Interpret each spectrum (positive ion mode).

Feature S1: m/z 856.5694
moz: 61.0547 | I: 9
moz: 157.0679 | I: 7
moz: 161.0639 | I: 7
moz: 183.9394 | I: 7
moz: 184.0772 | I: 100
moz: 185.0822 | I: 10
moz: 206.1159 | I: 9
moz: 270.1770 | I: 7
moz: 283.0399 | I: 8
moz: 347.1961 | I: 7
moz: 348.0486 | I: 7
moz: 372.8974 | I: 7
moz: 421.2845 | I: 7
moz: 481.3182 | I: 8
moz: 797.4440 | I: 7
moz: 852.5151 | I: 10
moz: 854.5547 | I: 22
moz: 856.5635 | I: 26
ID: Tentative composition C46H83NO11P+. It comes off at 8.9 min.

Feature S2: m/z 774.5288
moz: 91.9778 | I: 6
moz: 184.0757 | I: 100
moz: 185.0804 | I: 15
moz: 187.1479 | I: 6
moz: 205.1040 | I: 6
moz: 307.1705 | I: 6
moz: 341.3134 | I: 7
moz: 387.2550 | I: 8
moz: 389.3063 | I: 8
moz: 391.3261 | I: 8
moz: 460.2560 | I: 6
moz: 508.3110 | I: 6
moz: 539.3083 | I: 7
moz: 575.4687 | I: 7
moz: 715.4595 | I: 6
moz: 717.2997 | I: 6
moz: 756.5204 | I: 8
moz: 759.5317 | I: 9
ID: Tentatively the lipid PS 35:2 (C41H76NO10P, [M+H]+). It comes off at 8.9 min.
Peak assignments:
- 184.0757: C12H10NO+
- 187.1479: C14H19+
- 307.1705: C21H23O2+
- 389.3063: C25H41O3+
- 575.4687: C36H63O5+ (C5H14NO5P lost)
- 756.5204: C41H75NO9P+ (H2O lost)

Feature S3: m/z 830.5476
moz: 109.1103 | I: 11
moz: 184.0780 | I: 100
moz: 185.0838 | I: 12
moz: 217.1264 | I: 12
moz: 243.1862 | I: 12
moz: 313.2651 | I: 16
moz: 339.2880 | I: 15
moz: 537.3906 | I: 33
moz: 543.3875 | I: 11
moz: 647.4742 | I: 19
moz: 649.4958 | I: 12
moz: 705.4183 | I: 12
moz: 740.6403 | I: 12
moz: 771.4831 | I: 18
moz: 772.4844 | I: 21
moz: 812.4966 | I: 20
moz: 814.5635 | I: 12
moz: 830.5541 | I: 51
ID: Tentative composition C44H81NO11P+. A better scan would help confirm this. It comes off at 7.9 min.

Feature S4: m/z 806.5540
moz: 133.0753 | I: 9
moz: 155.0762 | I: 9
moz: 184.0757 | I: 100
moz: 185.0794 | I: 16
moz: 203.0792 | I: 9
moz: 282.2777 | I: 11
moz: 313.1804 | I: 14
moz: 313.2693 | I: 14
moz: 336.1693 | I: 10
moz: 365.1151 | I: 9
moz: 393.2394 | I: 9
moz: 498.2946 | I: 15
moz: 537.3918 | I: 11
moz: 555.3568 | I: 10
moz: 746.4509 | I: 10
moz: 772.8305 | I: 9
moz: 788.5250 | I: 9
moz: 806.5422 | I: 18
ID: Tentative composition C42H81NO11P+. It comes off at 8.2 min.
Peak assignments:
- 184.0757: C12H10NO+
- 282.2777: C18H36NO+
- 313.1804: C20H25O3+
- 393.2394: C19H38O6P+
- 537.3918: C28H58O7P+

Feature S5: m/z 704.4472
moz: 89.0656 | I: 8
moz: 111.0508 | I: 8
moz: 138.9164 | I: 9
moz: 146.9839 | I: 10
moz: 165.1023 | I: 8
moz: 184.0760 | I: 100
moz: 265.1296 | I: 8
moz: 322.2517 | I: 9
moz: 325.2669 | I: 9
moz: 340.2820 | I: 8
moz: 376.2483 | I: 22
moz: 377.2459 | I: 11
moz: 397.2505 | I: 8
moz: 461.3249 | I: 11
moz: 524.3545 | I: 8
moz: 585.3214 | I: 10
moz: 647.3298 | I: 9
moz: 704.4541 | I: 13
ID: Tentative composition C36H67NO10P+. It comes off at 8.0 min.
Peak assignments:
- 146.9839: C4H4O4P+
- 184.0760: C12H10NO+
- 265.1296: C11H21O7+
- 376.2483: C22H34NO4+
- 397.2505: C22H38O4P+
- 461.3249: C28H45O5+
- 704.4541: C36H67NO10P+ precursor

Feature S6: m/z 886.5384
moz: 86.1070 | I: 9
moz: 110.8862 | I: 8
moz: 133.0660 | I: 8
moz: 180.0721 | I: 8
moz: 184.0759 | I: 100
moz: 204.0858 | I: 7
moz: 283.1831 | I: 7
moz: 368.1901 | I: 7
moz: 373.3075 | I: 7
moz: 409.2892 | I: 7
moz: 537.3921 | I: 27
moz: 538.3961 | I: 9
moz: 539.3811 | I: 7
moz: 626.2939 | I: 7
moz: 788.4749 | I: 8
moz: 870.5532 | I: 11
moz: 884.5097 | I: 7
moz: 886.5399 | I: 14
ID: Tentative composition C46H81NO13P+. A better scan would help confirm this. It comes off at 8.1 min.
Peak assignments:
- 184.0759: C12H10NO+
- 204.0858: C8H14NO5+
- 539.3811: C27H55O10+
- 626.2939: C27H49NO13P+
- 788.4749: C40H71NO12P+ (C6H10O lost)
- 886.5399: C46H81NO13P+ precursor

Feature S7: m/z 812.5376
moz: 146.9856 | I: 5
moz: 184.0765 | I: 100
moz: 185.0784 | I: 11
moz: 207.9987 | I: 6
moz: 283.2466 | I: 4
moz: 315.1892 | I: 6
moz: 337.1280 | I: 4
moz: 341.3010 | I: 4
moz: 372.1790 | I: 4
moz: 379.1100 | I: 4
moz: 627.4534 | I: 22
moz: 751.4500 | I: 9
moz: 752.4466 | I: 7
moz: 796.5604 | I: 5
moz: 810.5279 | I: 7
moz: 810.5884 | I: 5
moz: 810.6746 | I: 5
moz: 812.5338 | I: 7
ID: Tentative composition C44H79NO10P+. A better scan would help confirm this. It comes off at 9.4 min.
Peak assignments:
- 184.0765: C12H10NO+
- 337.1280: C17H21O7+

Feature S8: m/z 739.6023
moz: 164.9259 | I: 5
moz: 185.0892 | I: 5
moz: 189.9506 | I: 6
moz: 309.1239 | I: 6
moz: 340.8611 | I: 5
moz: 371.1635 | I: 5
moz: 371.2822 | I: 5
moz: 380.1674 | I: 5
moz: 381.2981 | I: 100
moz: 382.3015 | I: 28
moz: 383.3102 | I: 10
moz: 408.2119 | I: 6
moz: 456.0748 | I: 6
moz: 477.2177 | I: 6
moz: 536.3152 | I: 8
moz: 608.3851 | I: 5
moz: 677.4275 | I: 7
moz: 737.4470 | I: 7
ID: Composition C42H84NaO8+; not identified further. A better scan would help confirm this. It comes off at 9.3 min.

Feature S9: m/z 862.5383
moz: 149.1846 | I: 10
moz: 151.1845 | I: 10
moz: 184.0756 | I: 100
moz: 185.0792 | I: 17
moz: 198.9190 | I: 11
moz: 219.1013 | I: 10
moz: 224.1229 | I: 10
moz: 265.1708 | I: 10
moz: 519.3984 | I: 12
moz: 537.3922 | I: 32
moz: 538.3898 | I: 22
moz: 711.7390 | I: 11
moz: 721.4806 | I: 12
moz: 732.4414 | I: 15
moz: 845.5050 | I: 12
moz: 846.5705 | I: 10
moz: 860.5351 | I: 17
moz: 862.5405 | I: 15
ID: Tentative composition C44H81NO13P+. A better scan would help confirm this. It comes off at 8.4 min.
Peak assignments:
- 184.0756: C12H10NO+
- 219.1013: C13H15O3+
- 519.3984: C32H56O3P+
- 537.3922: C28H58O7P+
- 538.3898: C27H57NO7P+
- 721.4806: C41H70O8P+ (C3H11NO5 lost)
- 732.4414: C37H67NO11P+ (C7H14O2 lost)

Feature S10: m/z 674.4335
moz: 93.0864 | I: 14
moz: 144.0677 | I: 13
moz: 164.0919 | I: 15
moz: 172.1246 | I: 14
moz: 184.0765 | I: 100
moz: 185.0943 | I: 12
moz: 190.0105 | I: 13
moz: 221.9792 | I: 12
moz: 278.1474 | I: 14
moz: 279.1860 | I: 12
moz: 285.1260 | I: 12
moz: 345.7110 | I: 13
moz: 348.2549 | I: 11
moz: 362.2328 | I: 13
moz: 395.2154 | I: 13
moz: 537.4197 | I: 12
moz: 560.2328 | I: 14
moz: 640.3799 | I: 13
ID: Tentatively the lipid PS 29:1 (C35H66NO10P, [M+H-H2O]+). A better scan would help confirm this. It comes off at 8.4 min.
Peak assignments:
- 164.0919: C6H14NO4+
- 184.0765: C12H10NO+
- 185.0943: C6H18O4P+
- 190.0105: C2H9NO7P+
- 221.9792: C5H5NO7P+
- 348.2549: C21H34NO3+
- 362.2328: C21H32NO4+

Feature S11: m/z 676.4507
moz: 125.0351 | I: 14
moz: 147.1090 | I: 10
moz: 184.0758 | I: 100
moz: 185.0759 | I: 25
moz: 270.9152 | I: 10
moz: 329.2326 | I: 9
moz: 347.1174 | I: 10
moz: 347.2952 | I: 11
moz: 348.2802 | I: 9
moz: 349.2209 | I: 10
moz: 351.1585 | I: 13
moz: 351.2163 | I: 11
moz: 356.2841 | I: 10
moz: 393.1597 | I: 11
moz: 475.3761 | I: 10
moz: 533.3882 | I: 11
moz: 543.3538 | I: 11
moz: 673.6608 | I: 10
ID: Tentative composition C35H67NO9P+. A better scan would help confirm this. It comes off at 8.1 min.
Peak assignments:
- 184.0758: C12H10NO+
- 329.2326: C18H33O5+
- 347.2952: C23H39O2+
- 351.2163: C20H31O5+
- 475.3761: C30H51O4+

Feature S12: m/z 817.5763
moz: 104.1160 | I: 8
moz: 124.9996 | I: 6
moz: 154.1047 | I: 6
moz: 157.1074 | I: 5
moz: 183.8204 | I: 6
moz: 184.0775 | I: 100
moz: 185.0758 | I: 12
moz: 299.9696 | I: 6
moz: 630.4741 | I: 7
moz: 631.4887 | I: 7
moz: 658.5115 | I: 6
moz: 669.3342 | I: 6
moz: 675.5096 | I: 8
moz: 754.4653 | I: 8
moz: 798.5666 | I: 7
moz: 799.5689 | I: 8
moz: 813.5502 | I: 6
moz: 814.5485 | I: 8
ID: Tentative composition C44H83NO10P+. The selected precursor is its M+1 isotope peak. It comes off at 9.1 min.

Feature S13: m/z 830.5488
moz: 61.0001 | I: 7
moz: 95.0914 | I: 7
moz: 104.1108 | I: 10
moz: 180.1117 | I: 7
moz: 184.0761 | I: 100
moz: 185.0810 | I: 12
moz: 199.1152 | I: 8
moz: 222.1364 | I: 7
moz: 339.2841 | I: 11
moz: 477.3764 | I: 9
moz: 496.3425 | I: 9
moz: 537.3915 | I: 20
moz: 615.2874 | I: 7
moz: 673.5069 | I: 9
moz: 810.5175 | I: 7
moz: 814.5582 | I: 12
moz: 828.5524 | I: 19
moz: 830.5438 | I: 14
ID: Tentative composition C44H81NO11P+. A better scan would help confirm this. It comes off at 8.4 min.
Peak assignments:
- 184.0761: C12H10NO+
- 477.3764: C26H53O7+
- 496.3425: C24H51NO7P+
- 537.3915: C28H58O7P+
- 673.5069: C41H69O7+ (C3H12NO4P lost)

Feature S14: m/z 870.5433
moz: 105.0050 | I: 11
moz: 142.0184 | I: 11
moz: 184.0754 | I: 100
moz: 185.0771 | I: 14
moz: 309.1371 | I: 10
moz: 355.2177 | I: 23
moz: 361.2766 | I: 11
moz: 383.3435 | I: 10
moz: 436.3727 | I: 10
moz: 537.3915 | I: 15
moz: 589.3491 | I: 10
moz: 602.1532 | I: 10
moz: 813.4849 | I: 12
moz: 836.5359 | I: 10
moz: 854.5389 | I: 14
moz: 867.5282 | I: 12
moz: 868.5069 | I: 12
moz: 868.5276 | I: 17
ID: Tentative composition C46H81NO12P+. A better scan would help confirm this. It comes off at 8.4 min.
Peak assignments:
- 184.0754: C12H10NO+
- 309.1371: C19H19NO3+•
- 361.2766: C26H35N+•
- 589.3491: C30H54O9P+

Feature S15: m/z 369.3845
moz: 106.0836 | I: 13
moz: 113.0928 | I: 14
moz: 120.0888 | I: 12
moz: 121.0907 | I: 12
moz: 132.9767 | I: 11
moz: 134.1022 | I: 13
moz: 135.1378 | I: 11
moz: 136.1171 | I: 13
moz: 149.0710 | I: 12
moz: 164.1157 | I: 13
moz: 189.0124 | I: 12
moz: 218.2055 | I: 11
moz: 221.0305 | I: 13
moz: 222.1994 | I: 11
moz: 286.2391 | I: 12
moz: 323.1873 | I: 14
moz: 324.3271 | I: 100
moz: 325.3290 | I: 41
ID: Tentative composition C23H49N2O+. Much of the strong signal is not assigned to this ion. It comes off at 8.0 min.

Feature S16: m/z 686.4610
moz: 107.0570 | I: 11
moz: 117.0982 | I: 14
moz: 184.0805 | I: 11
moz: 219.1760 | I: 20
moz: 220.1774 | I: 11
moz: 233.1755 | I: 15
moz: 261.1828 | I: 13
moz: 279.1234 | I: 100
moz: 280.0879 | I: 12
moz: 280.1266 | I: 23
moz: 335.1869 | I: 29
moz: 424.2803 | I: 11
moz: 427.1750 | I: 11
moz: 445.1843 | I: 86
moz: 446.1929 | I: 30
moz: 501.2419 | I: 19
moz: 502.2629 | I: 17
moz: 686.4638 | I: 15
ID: Likely formula C40H60O8 ([M+NH4]+, ion C40H64NO8+). A better scan would help confirm this. It comes off at 9.4 min.
Peak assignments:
- 184.0805: C5H14NO6+
- 233.1755: C12H25O4+
- 279.1234: C15H19O5+
- 280.0879: C21H12O+•
- 335.1869: C19H27O5+
- 424.2803: C24H40O6+•
- 445.1843: C24H29O8+
- 446.1929: C24H30O8+•
- 686.4638: C40H64NO8+ precursor

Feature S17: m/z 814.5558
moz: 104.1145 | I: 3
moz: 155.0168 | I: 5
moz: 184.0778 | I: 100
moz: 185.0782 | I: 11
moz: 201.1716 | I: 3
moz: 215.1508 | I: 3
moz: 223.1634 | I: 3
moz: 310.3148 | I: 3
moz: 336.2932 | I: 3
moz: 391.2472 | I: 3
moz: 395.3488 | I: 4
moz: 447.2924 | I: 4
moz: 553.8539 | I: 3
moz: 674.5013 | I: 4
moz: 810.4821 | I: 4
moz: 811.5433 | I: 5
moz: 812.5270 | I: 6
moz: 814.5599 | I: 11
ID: Tentative composition C44H81NO10P+. Much of the strong signal is not assigned to this ion. It comes off at 9.4 min.

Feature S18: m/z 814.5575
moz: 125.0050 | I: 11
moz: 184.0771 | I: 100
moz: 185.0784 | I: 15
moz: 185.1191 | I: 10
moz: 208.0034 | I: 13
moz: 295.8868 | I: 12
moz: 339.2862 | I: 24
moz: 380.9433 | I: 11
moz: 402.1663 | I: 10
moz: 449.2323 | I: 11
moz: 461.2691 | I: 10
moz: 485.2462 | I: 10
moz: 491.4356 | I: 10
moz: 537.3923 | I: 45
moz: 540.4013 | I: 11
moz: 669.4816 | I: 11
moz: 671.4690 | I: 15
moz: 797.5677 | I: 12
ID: Tentative composition C44H81NO10P+. It comes off at 8.6 min.

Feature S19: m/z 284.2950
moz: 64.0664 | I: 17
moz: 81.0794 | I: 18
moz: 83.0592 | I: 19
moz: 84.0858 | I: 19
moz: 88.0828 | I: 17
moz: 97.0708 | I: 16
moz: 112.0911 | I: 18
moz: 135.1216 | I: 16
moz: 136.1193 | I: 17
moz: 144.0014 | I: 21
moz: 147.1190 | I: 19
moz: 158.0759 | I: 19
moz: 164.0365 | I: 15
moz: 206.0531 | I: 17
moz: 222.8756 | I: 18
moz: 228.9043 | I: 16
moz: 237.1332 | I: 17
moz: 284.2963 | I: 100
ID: Tentative composition C18H38NO+. Much of the strong signal is not assigned to this ion. It comes off at 9.2 min.

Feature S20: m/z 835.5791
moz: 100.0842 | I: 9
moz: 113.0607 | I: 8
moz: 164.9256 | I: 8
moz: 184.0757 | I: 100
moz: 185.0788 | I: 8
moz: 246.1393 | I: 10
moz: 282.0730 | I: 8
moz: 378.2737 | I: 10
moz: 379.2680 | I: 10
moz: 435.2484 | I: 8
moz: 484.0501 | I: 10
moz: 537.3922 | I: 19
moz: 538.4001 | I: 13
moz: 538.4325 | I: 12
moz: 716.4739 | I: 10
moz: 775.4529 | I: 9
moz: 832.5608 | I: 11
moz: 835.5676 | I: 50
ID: Tentative composition C43H84N2O11P+. It comes off at 8.1 min.
Peak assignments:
- 184.0757: C12H10NO+
- 282.0730: C9H17NO7P+
- 379.2680: C19H39O7+
- 538.4001: C31H57NO4P+
- 538.4325: C28H60NO8+

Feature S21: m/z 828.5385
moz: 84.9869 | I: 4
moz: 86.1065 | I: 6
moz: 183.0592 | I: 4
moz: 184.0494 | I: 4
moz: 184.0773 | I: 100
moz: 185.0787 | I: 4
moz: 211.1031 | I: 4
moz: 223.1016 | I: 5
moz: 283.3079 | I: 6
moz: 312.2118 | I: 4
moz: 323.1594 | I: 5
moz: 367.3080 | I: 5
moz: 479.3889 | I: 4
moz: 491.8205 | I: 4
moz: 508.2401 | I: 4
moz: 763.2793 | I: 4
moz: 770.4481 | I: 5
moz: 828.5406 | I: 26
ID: Tentative composition C44H79NO11P+. It comes off at 8.8 min.

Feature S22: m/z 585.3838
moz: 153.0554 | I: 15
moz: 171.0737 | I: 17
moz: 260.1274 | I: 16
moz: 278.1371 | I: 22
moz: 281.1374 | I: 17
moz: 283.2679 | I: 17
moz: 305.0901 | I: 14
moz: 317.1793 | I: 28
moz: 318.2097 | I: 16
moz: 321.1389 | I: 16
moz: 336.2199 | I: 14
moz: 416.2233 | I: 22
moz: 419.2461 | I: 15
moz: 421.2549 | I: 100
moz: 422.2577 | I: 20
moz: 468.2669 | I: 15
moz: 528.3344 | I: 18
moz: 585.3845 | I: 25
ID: By mass alone: 153.0554 C8H9O3+. No formula scored well. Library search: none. It comes off at 9.0 min.

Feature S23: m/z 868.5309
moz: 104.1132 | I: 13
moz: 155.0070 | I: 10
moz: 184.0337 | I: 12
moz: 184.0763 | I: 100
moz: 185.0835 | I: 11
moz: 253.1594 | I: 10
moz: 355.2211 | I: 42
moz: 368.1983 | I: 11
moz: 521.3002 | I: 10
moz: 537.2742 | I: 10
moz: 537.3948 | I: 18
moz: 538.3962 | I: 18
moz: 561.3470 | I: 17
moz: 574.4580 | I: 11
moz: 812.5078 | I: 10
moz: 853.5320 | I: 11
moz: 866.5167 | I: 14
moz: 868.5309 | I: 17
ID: Tentative composition C46H79NO12P+. It comes off at 8.2 min.
Peak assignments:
- 184.0763: C12H10NO+
- 185.0835: C12H11NO+•
- 253.1594: C18H21O+
- 368.1983: C19H31NO4P+
- 521.3002: C29H46O6P+
- 538.3962: C27H56NO9+
- 574.4580: C32H65NO5P+
- 812.5078: C43H75NO11P+ (C3H4O lost)
- 868.5309: C46H79NO12P+ precursor
Ranked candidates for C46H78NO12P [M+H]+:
- 0.08 CCC=CCC=CCC=CCC=CCCCCC(=O)OCC(COP(=O)([O-])OCC[N+](C)(C)C)OC(=O)CCCC=CCC1C(O)CC(O)OC1C=CC(O)CCCCC
- 0.07 CCC=CCC=CCC=CCC=CCCCCC(=O)OC(COC(=O)CCCC=CCC1C(O)CC(O)OC1C=CC(O)CCCCC)COP(=O)([O-])OCC[N+](C)(C)C
- 0.85 other

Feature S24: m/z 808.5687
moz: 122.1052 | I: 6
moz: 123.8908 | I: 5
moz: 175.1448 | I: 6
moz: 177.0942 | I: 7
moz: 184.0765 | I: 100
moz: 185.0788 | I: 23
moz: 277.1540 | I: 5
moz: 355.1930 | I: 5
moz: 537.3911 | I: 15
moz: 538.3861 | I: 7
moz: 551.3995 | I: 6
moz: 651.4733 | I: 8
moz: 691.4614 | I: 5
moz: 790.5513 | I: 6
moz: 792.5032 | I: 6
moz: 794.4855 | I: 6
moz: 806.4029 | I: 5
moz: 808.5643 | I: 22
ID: Likely formula C42H82NO11P ([M+H]+, ion C42H83NO11P+). It comes off at 7.9 min.
Peak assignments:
- 184.0765: C12H10NO+
- 537.3911: C28H58O7P+
- 538.3861: C27H57NO7P+
- 808.5643: C42H83NO11P+ precursor
Ranked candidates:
- 0.45 CCCCCCCCCCCCCCCC(=O)OCC(COP(=O)([O-])OCC[N+](C)(C)C)OC(=O)CCCCCCCC1OOC(CCCCCCCC)O1 as [M+H]+
- 0.06 CCCCCCCCCCCCCCCC(=O)OCC(COP(=O)(O)OCC[N+](C)(C)C)OC(=O)CCCCCCCC1OOOC1CCCCCCCC as [M]+
- 0.49 other

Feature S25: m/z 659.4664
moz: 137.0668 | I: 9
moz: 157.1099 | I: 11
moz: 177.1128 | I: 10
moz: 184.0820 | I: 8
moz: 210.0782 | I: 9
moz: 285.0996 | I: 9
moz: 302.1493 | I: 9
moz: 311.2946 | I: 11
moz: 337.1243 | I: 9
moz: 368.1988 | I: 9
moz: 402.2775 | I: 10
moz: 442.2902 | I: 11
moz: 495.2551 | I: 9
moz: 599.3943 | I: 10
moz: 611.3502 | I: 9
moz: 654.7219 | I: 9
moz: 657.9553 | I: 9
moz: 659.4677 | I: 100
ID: Tentative composition C34H68NaO10+. This ion alone may not settle the call. It comes off at 9.7 min.

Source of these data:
Source: Mus musculus
Instrument: maXis
Sample: method: extraction ethanol-water (9:1); C18 positive ESI; health: healthy; sex: female; extract: ethanol-water (9:1); genotype: germ free
Data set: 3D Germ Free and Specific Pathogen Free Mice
